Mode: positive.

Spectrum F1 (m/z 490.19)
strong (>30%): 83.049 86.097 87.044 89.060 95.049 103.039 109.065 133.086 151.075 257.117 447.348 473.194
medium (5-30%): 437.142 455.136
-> Fragments with one fitting formula: 103.039 C4H7O3+, 89.060 C4H9O2+, 87.044 C4H7O2+, 86.097 C5H12N+. Often a marker: 89.060 (polyethylene glycol unit), 86.097 (leucine or isoleucine immonium); isomers are possible. No formula scored well. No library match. Retention 233 s.

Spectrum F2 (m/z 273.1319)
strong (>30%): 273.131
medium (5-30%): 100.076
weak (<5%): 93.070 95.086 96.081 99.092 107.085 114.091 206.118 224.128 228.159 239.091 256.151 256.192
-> Fragments with one fitting formula: 107.085 C8H11+, 99.092 C5H11N2+, 96.081 C6H10N+, 95.086 C7H11+, 93.070 C7H9+. No formula scored well. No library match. Retention 240 s.

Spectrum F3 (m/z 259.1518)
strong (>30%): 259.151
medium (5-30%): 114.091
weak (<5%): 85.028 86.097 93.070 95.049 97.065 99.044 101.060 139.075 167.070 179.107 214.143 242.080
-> Fragments with one fitting formula: 93.070 C7H9+, 86.097 C5H12N+, 85.028 C4H5O2+. Often a marker: 86.097 (leucine or isoleucine immonium); isomers are possible. No formula scored well. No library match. Retention 224 s.

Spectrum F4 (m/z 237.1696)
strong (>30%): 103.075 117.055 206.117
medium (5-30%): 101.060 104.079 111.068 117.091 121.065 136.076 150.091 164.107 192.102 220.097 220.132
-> No formula scored well. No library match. Retention 232 s.

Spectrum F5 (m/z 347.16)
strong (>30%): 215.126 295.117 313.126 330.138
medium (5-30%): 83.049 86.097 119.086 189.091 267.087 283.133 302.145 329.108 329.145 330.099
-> Fragments with one fitting formula: 119.086 C9H11+, 86.097 C5H12N+. Often a marker: 86.097 (leucine or isoleucine immonium); isomers are possible. No formula scored well. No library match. Retention 222 s.

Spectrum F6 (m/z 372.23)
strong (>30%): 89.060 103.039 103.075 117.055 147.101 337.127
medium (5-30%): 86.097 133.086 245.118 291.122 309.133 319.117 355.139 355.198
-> Fragments with one fitting formula: 117.055 C5H9O3+, 103.039 C4H7O3+, 89.060 C4H9O2+, 86.097 C5H12N+. Often a marker: 89.060 (polyethylene glycol unit), 86.097 (leucine or isoleucine immonium); isomers are possible. No formula scored well. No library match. Retention 230 s.

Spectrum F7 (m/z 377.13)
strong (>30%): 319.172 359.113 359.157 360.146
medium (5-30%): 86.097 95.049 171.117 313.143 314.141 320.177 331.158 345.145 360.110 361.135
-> Fragments with one fitting formula: 171.117 C13H15+, 86.097 C5H12N+. Often a marker: 86.097 (leucine or isoleucine immonium); isomers are possible. No formula scored well. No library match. Retention 235 s.

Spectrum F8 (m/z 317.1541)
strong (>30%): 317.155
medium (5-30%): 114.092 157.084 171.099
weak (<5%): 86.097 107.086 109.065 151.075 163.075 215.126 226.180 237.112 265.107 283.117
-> Fragments with one fitting formula: 107.086 C8H11+, 86.097 C5H12N+. Often a marker: 86.097 (leucine or isoleucine immonium); isomers are possible. No formula scored well. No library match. Retention 220 s.

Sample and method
Source given for the study: environmental samples
Instrument: Q Exactive
Study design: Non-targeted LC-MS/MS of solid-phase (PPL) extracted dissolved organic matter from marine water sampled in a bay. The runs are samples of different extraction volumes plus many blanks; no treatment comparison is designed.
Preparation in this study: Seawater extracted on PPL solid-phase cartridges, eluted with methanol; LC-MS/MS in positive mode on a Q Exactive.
Run details: extract: PPL solid-phase extraction; material: seawater dissolved organic matter; method: positive mode
Data set: Marine DOM Hawaii K-Bay Survey
